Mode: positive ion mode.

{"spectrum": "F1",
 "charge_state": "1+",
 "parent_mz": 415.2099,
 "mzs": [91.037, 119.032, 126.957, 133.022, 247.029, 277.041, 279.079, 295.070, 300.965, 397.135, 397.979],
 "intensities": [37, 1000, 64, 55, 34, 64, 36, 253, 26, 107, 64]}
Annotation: Formula candidates: C15H36N4O5PS+ 0.56. Top candidate: [M+H]+ of C15H35N4O5PS. tR 338 s.

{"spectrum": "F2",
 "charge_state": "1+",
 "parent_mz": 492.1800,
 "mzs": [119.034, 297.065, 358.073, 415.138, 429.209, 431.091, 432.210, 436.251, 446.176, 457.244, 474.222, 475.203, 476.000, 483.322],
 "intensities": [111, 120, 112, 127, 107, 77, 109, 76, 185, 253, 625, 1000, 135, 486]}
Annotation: Mass differences fit CH2O2 to 446.176. Fragments with one fitting formula: 119.034 C4H7O4+. tR 580 s.

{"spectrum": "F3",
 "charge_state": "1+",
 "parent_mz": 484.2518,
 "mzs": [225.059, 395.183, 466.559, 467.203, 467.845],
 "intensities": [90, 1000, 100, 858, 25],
 "ann": ["C7H13O8+", "C24H27O5+ (H11NO4 lost)", "", "", ""]}
Annotation: Ion formula probably C24H38NO9+. tR 726 s.
Candidates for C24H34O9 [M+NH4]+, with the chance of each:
  T-2 TOXIN, CC(=O)OCC12CC(OC(=O)CC(C)C)C(C)=CC1OC1C(O)C(OC(C)=O)C2(C)C12CO2: 0.11
  other: 0.89

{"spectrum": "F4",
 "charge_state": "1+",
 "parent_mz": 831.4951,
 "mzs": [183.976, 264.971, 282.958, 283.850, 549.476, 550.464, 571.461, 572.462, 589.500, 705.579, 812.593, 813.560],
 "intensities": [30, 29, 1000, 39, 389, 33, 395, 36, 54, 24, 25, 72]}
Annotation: Ion formula probably C41H77NaO13P+. This ion alone may not settle the call. tR 1450 s.

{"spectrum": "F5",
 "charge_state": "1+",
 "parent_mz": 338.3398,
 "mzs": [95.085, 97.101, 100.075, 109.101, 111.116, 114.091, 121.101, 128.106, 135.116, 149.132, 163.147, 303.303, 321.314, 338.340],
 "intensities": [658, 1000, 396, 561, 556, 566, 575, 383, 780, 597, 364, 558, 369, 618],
 "ann": ["C7H11+", "C7H13+", "C5H10NO+", "C8H13+", "C8H15+", "C6H12NO+", "C9H13+", "C7H14NO+", "C10H15+", "C11H17+ (C11H27NO lost)", "C12H19+ (C10H25NO lost)", "C22H39+ (H2O + NH3 lost)", "C22H41O+ (NH3 lost)", "C22H44NO+ precursor"]}
Annotation: C22H44NO+; most likely C22H43NO as [M+H]+. No structure assigned. Class: Fatty Acyls. tR 1732 s.

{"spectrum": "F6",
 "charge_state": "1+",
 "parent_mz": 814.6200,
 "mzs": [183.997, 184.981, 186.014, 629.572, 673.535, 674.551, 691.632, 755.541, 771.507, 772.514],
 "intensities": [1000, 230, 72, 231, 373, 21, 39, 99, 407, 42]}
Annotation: Ion formula probably C46H87NO8P+. What was isolated is the M+2 isotope of that ion. tR 2701 s.

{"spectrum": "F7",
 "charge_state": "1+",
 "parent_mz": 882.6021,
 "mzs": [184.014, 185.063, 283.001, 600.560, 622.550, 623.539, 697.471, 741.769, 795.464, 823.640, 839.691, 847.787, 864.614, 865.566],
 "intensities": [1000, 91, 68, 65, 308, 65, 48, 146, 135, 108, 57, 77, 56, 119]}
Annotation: Ion formula probably C45H89NO13P+. This ion alone may not settle the call. tR 3772 s.

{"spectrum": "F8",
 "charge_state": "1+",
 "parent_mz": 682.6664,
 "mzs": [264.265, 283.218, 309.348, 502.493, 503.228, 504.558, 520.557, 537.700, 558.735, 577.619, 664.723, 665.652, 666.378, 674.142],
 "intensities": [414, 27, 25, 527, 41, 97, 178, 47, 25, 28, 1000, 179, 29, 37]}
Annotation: Ion formula probably C43H88NO4+. Some main peaks are unassigned, so the spectrum may be mixed. tR 3879 s.

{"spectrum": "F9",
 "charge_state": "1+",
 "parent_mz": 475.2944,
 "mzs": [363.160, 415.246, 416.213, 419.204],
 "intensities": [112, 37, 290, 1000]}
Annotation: Ion formula C28H44O4P+; adduct and structure open. This scan alone may not settle the call. Some main peaks are unassigned, so the spectrum may be mixed. tR 4059 s.

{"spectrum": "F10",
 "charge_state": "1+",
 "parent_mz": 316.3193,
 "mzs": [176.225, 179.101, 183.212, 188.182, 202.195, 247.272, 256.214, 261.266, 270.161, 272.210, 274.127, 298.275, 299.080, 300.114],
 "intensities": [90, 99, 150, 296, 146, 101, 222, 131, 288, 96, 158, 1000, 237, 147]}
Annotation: Ion formula probably C19H42NO2+. tR 4578 s.

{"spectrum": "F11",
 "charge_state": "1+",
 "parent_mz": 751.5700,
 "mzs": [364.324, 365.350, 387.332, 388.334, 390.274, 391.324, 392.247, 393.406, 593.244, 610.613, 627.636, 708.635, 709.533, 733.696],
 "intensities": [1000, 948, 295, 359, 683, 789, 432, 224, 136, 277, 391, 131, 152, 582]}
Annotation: Formula candidates: C43H80N2O6P+ 0.15. tR 4986 s.

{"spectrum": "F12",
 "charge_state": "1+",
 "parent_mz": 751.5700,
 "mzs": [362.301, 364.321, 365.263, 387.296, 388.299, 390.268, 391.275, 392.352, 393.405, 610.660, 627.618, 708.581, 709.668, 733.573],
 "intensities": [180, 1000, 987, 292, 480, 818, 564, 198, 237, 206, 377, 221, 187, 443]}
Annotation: Formula candidates: C43H80N2O6P+ 0.15. tR 5050 s.

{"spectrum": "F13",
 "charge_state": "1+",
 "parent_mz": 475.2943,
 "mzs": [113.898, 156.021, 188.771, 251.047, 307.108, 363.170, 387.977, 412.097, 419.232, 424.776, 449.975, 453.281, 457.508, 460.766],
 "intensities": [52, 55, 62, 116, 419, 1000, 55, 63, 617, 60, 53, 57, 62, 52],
 "ann": ["", "", "", "", "C16H20O4P+ (C12H24 lost)", "C20H28O4P+ (C8H16 lost)", "", "", "C24H36O4P+ (C4H8 lost)", "", "", "", "", ""]}
Annotation: Ion formula probably C28H44O4P+. This spectrum alone may not be enough to confirm it. tR 5141 s.
Candidates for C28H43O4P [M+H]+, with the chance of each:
  bis(2,4-ditert-butylphenyl) hydrogen phosphate, CC(C)(C)c1ccc(OP(=O)(O)Oc2ccc(C(C)(C)C)cc2C(C)(C)C)c(C(C)(C)C)c1: 0.19
  bis(3,5-ditert-butyl-4-hydroxyphenyl)phosphinic acid, CC(C)(C)c1cc(P(=O)(O)c2cc(C(C)(C)C)c(O)c(C(C)(C)C)c2)cc(C(C)(C)C)c1O: 0.03
  CC(C)(C)c1cc(-c2cc(C(C)(C)C)cc(C(C)(C)C)c2OP(O)O)c(O)c(C(C)(C)C)c1: 0.03
  bis(3,5-ditert-butylphenyl) hydrogen phosphate, CC(C)(C)c1cc(OP(=O)(O)Oc2cc(C(C)(C)C)cc(C(C)(C)C)c2)cc(C(C)(C)C)c1: 0.03
  other: 0.72

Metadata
Sample origin: Homo sapiens
Mass spectrometer: LTQ Orbitrap Velos
Preparation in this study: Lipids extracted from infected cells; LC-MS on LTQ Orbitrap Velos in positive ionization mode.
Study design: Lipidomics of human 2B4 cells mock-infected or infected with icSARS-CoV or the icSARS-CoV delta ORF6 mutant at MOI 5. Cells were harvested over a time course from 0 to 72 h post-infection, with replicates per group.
Treatment: icSARS-CoV delta ORF6 mutant infection
Time: 60 h post-infection
Strain: 2B4
Material: cells
Dose: MOI 5
Method: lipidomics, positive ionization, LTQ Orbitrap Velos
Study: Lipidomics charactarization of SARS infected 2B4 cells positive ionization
Keywords: proteomics
